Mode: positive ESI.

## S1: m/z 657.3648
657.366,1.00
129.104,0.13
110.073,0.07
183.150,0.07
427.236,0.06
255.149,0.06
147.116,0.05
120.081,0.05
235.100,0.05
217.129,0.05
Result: Fragments with one fitting formula: 120.081 C8H10N+. Elutes at 4.1 min.

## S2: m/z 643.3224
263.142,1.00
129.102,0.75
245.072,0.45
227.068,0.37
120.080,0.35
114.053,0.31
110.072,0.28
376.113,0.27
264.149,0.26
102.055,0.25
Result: Fragments with one fitting formula: 102.055 C4H8NO2+. Elutes at 4.3 min.

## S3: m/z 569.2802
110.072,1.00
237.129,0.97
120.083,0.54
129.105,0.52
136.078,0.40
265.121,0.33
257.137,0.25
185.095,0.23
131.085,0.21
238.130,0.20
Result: Fragments with one fitting formula: 131.085 C10H11+. Elutes at 4.5 min.

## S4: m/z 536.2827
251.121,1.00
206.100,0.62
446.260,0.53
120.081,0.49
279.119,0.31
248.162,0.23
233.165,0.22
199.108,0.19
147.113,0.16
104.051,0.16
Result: Fragments with one fitting formula: 120.081 C8H10N+. Elutes at 4.6 min.

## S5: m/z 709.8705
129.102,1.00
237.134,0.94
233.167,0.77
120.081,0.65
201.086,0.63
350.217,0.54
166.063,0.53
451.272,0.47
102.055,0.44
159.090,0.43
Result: Fragments with one fitting formula: 120.081 C8H10N+, 102.055 C4H8NO2+. Elutes at 4.8 min.

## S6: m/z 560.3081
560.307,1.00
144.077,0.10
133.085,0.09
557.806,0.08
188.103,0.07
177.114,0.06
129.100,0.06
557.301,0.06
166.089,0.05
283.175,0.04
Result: No confident match or formula. Elutes at 4.9 min.

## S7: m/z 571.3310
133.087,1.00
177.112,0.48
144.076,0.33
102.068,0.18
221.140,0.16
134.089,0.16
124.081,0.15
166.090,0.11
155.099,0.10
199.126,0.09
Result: Ion formula probably C26H51O13+. A better scan would help confirm this. Estimated probability 0.78. Elutes at 4.9 min.
Peak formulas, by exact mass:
  133.087: C6H13O3+
  177.112: C8H17O4+

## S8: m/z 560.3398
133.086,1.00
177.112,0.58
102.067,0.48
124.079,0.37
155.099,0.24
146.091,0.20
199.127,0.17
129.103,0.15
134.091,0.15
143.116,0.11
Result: Fragments with one fitting formula: 146.091 C5H12N3O2+. Elutes at 4.9 min.

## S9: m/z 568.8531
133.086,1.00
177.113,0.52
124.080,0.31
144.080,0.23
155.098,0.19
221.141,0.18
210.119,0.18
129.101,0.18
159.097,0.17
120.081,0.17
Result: Fragments with one fitting formula: 120.081 C8H10N+. Elutes at 5.0 min.

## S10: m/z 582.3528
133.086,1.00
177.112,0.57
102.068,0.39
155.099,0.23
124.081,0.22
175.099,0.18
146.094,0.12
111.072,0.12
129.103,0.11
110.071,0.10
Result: Unknown. Elutes at 5.0 min.

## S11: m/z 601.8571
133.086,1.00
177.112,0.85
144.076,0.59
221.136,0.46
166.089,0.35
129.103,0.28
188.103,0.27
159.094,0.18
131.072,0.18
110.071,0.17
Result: Unassigned. Elutes at 5.0 min.

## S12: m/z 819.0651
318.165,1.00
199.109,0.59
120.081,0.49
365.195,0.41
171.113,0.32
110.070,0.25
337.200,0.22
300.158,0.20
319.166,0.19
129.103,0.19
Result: Fragments with one fitting formula: 120.081 C8H10N+. Elutes at 5.7 min.

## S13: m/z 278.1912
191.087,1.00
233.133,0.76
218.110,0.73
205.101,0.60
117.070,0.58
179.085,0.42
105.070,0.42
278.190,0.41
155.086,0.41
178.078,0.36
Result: Composition C20H24N+; not identified further. Class: Dibenzocycloheptenes. Estimated probability 1.00. Elutes at 6.0 min.
Peak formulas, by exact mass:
  105.070: C8H9+
  117.070: C9H9+
  155.086: C12H11+
  179.085: C14H11+ (C6H13N lost)
  205.101: C16H13+ (C4H11N lost)
  233.133: C18H17+ (C2H7N lost)
  278.190: precursor

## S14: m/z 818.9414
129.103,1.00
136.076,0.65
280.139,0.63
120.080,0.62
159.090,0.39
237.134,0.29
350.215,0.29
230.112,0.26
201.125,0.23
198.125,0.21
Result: Fragments with one fitting formula: 136.076 C8H10NO+, 120.080 C8H10N+. Elutes at 6.3 min.

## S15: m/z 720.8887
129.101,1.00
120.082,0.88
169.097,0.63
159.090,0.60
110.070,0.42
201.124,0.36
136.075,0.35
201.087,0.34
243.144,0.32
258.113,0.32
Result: Unassigned. Elutes at 6.3 min.

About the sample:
Organism or sample type: Homo sapiens
Mass spectrometer: maXis
Material: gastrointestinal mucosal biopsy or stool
Method: aqueous extract, maXis
Data set: Human dataset
Repository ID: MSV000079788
